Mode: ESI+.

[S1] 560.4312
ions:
  86.0591: 65  # C4H8NO+
  99.0802: 23  # C6H11O+
  101.0907: 18
  108.0878: 11
  115.0730: 14
  115.1120: 72  # C7H15O+
  116.1151: 32
  117.0508: 11
  117.0908: 100  # C6H13O2+
  137.1068: 10
  144.1024: 18  # C7H14NO2+
  146.1078: 13  # C11H14+•
  173.1583: 28
  174.1525: 19
  175.1333: 89  # C9H19O3+
  186.1090: 16
  189.1398: 12
  195.1250: 10  # C11H17NO2+•
  203.1664: 11  # C14H21N+•
  233.1758: 24  # C15H23NO+•
  233.2056: 12
  244.1797: 11
  245.1715: 11
  291.2220: 24
  453.3297: 10
  557.3911: 22
  557.4432: 95
  558.4323: 22
Best ion formula, uncertain: C34H58NO5+. Eluted at 8.6 min.

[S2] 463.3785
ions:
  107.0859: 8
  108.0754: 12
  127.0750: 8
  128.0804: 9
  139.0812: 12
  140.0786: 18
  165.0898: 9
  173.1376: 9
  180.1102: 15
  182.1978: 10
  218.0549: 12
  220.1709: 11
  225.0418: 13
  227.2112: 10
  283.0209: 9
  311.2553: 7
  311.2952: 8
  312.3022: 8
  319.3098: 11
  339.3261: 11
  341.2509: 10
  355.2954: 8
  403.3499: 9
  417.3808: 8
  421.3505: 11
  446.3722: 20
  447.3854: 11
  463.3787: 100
Ion formula C29H51O4+; adduct and structure open. This scan alone may not settle the call. Eluted at 8.5 min.

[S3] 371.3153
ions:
  83.0486: 4  # C5H7O+
  97.1005: 7  # C7H13+
  101.0620: 13
  111.0337: 4
  113.1319: 4  # C8H17+
  129.0549: 100  # C6H9O3+
  131.0757: 10
  146.0776: 6
  147.0657: 78  # C6H11O4+
  148.0661: 5
  223.1585: 7
  247.2195: 3
  254.2908: 5
  259.1921: 11
  265.1678: 5
  267.0020: 6
  277.2204: 3
  286.0793: 4
  299.0601: 6
  355.0665: 12
  355.1925: 7
  355.2942: 4
Ion formula C22H43O4+; adduct and structure open. This scan alone may not settle the call. Eluted at 8.3 min.

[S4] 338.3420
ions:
  81.0706: 2  # C6H9+
  83.0862: 5  # C6H11+
  95.0833: 2
  97.0634: 1
  97.1017: 2  # C7H13+
  109.0997: 1
  111.0808: 3  # C7H11O+
  111.1169: 4  # C8H15+
  114.0964: 1
  121.0978: 3
  122.1059: 2
  128.1075: 2  # C7H14NO+
  135.1179: 3
  139.1141: 2
  142.1211: 1
  149.1314: 1  # C11H17+
  156.1364: 3
  170.1541: 3  # C10H20NO+
  219.2117: 2
  226.2139: 2
  240.2346: 2
  241.2311: 2
  254.2494: 3
  268.2623: 3  # C17H34NO+ (loss of C5H10)
  303.3047: 7  # C22H39+ (loss of H2O + NH3)
  321.3164: 13  # C22H41O+ (loss of NH3)
  322.3144: 5
  338.3417: 100  # C22H44NO+ precursor
Probably FA 22:1 amide, C22H43NO, as [M+H]+. Eluted at 8.3 min.

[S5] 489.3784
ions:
  89.0604: 4
  97.1046: 3
  109.1031: 3
  112.0784: 3
  123.1152: 2
  151.0830: 4
  191.9555: 4
  205.0910: 3
  253.2938: 4
  281.7834: 2
  310.2526: 2
  311.2940: 100  # C20H39O2+
  312.2957: 26
  313.2932: 2
  314.1647: 2
  321.1168: 2
  339.3158: 6
  486.3557: 2
  487.3262: 14
  487.3928: 2
Ion formula C27H53O7+; adduct and structure open. This scan alone may not settle the call. Eluted at 8.5 min.

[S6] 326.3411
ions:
  135.1144: 6
  145.1001: 6
  188.1496: 5
  215.1776: 8
  266.2826: 7  # C18H36N+ (loss of C3H8O)
  267.2697: 6
  272.3230: 5
  280.1827: 5
  284.2949: 100  # C18H38NO+ (loss of C3H6)
  285.2985: 36
  324.3275: 6
  326.3415: 79  # C21H44NO+ precursor
Best ion formula, uncertain: C21H44NO+. Eluted at 8.4 min.
Chance of each structure for C21H43NO [M+H]+: N-propan-2-yloctadecanamide, CCCCCCCCCCCCCCCCCC(=O)NC(C)C 0.13; 16-methyl-N-propan-2-ylheptadecanamide, CC(C)CCCCCCCCCCCCCCC(=O)NC(C)C 0.05; something else 0.82

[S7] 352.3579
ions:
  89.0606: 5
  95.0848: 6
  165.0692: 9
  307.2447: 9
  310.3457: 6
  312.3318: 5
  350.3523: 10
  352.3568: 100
Best ion formula, uncertain: C23H46NO+. This scan alone may not settle the call. Eluted at 8.5 min.

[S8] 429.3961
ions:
  81.0725: 5
  95.1000: 5
  97.1006: 3
  99.1149: 3
  107.0821: 5
  109.1017: 100  # C8H13+
  111.1186: 4
  113.0590: 3
  125.0927: 3
  127.1109: 26  # C8H15O+
  128.1118: 4
  164.9872: 3
  173.1364: 3
  193.1909: 3
  196.9733: 4
  249.2580: 3
  267.2675: 9  # C18H35O+
  268.2827: 4
  269.2735: 4
  291.2681: 4
  299.2271: 3
  336.2974: 3
  393.3781: 13
  394.3767: 11
  395.3850: 3
  409.1798: 3
  427.2432: 4
  427.3063: 10
Best ion formula, uncertain: C26H53O4+. This scan alone may not settle the call. Eluted at 8.4 min.

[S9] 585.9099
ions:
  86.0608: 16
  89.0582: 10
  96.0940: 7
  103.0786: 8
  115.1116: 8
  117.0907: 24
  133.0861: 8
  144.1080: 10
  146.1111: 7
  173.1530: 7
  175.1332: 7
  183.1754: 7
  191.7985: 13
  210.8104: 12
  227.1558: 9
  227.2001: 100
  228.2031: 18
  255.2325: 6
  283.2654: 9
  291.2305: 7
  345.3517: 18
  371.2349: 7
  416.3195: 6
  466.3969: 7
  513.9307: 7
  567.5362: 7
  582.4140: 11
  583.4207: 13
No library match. Formula: undetermined. By mass alone: 86.0608 C4H8NO+. Eluted at 8.7 min.

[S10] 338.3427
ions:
  81.0675: 3
  83.0866: 6
  97.0632: 3
  97.1008: 11  # C7H13+
  100.0769: 4
  103.0405: 2
  111.1171: 4  # C8H15+
  113.0912: 2
  114.0910: 6  # C6H12NO+
  125.0995: 3
  135.1139: 2
  137.1319: 2  # C10H17+
  142.1649: 2
  151.1476: 2  # C11H19+
  153.1264: 2  # C10H17O+
  163.1481: 5  # C12H19+
  165.1654: 2
  170.1567: 2
  171.1187: 2
  179.1757: 3
  183.1694: 2
  185.1882: 3
  226.2185: 4
  282.2835: 3
  296.3297: 3  # C20H42N+ (loss of C2H2O)
  303.3023: 10  # C22H39+ (loss of H2O + NH3)
  321.3137: 17  # C22H41O+ (loss of NH3)
  338.3413: 100  # C22H44NO+ precursor
Tentatively the lipid FA 22:1 amide (C22H43NO, [M+H]+). Eluted at 8.3 min.

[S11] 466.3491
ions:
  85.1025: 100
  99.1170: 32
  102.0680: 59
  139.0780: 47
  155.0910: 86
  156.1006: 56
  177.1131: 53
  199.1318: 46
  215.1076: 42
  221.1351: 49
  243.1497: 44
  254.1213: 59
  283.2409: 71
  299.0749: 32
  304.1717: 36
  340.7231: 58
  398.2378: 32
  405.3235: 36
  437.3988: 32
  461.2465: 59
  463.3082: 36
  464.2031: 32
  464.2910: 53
Best ion formula, uncertain: C27H48NO5+. This scan alone may not settle the call. Eluted at 8.3 min.

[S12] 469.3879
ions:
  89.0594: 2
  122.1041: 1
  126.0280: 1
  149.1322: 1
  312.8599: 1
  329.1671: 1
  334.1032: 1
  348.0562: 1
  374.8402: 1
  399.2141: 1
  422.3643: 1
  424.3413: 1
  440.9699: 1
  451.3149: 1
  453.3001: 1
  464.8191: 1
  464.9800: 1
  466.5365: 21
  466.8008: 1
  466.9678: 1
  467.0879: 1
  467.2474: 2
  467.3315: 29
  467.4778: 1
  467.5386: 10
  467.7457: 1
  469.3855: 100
Best ion formula, uncertain: C26H54NaO5+. This ion alone may not settle the call. Eluted at 8.5 min.

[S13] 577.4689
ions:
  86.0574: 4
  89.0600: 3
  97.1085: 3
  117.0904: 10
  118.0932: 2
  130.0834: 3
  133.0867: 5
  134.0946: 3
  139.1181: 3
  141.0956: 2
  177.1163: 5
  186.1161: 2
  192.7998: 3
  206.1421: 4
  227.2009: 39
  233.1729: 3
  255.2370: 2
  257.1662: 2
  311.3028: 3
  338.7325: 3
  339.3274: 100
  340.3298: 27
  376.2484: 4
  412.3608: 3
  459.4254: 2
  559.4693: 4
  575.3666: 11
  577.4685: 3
Best ion formula, uncertain: C32H65O8+. This scan alone may not settle the call. Eluted at 8.6 min.

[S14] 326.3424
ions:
  79.0023: 4
  85.0995: 4
  97.0991: 4
  266.2771: 4
  273.2581: 4
  284.2946: 69  # C18H38NO+ (loss of C3H6)
  284.8977: 4
  285.2928: 14
  286.3018: 4
  297.2520: 3
  326.3417: 100  # C21H44NO+ precursor
Ion formula C21H44NO+; adduct and structure open. This scan alone may not settle the call. Eluted at 8.4 min.
Chance of each structure for C21H43NO [M+H]+: N-propan-2-yloctadecanamide, CCCCCCCCCCCCCCCCCC(=O)NC(C)C 0.10; 16-methyl-N-propan-2-ylheptadecanamide, CC(C)CCCCCCCCCCCCCCC(=O)NC(C)C 0.05; something else 0.85

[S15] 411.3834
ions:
  81.0716: 13
  84.0881: 5
  95.0476: 6
  97.1038: 5
  109.1010: 100  # C8H13+
  110.1034: 17
  123.1169: 7  # C9H15+
  124.1222: 7
  127.1099: 29
  133.0863: 4
  133.1066: 8
  175.1130: 7
  183.0859: 6
  241.1684: 7
  257.2133: 5
  267.2756: 7
  285.2136: 4
  317.2256: 4
  325.3168: 6
  393.3248: 8
  393.3739: 6  # C26H49O2+ (loss of H2O)
  394.3698: 4
  409.3383: 6
  411.3831: 9  # C26H51O3+ precursor
Ion formula C26H51O3+; adduct and structure open. This scan alone may not settle the call. Eluted at 8.4 min.
Chance of each structure for C26H50O3 [M+H]+: 4-(oxolan-2-yl)butan-2-yl octadecanoate, CCCCCCCCCCCCCCCCCC(=O)OC(C)CCC1CCCO1 0.13; 6-(oxiran-2-yl)hexyl octadecanoate, CCCCCCCCCCCCCCCCCC(=O)OCCCCCCC1CO1 0.04; something else 0.83

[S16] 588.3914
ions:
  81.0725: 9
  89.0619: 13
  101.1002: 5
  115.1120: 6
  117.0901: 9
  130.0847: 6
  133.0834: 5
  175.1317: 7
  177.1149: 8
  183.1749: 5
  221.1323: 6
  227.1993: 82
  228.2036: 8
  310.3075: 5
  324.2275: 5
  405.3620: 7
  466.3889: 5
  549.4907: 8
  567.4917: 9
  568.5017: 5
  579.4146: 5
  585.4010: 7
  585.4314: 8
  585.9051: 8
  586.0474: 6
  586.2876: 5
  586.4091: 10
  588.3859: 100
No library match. Formula: undetermined. By mass alone: 115.1120 C7H15O+. Eluted at 8.6 min.

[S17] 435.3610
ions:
  80.9695: 3
  85.1002: 3
  87.0444: 2
  98.9849: 100  # H4O4P+
  107.0716: 3
  113.1319: 4  # C8H17+
  116.9960: 11
  180.9786: 3
  197.0147: 2
  198.9898: 3
  213.0127: 3
  213.2160: 2
  216.9895: 4
  310.1864: 2
  433.2978: 14
Tentatively Tris(2-ethylhexyl)phosphate, CCCCC(CC)COP(=O)(OCC(CC)CCCC)OCC(CC)CCCC or a related isomer (C24H51O4P, [M+H]+). This scan alone may not settle the call. Eluted at 8.6 min.
Chance of each structure for C24H51O4P [M+H]+: Tris(2-ethylhexyl)phosphate, CCCCC(CC)COP(=O)(OCC(CC)CCCC)OCC(CC)CCCC 0.31; trioctyl phosphate, CCCCCCCCOP(=O)(OCCCCCCCC)OCCCCCCCC 0.04; didodecyl hydrogen phosphate, CCCCCCCCCCCCOP(=O)(O)OCCCCCCCCCCCC 0.03; something else 0.62

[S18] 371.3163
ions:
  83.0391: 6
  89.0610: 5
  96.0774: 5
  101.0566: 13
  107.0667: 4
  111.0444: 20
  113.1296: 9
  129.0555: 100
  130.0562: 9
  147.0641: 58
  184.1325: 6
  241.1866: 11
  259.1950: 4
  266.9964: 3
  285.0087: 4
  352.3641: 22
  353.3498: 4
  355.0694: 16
Ion formula C22H43O4+; adduct and structure open. This scan alone may not settle the call. Eluted at 8.3 min.

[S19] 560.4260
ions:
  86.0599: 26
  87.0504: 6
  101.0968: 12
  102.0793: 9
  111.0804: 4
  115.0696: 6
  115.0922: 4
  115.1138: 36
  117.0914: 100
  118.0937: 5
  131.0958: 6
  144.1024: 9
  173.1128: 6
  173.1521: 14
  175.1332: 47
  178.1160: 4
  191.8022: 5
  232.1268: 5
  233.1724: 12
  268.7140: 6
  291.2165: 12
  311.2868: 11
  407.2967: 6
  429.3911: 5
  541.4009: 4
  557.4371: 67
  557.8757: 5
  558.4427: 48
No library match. Formula: undetermined. By mass alone: 144.1024 C7H14NO2+, 117.0914 C6H13O2+, 101.0968 C6H13O+, 86.0599 C4H8NO+. Eluted at 8.5 min.

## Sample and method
Organism: Homo sapiens
Acquired on: maXis
Study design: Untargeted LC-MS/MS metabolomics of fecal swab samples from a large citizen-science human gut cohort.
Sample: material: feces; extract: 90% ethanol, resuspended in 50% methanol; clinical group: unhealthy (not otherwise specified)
Study: AmericanGut3K dataset
MassIVE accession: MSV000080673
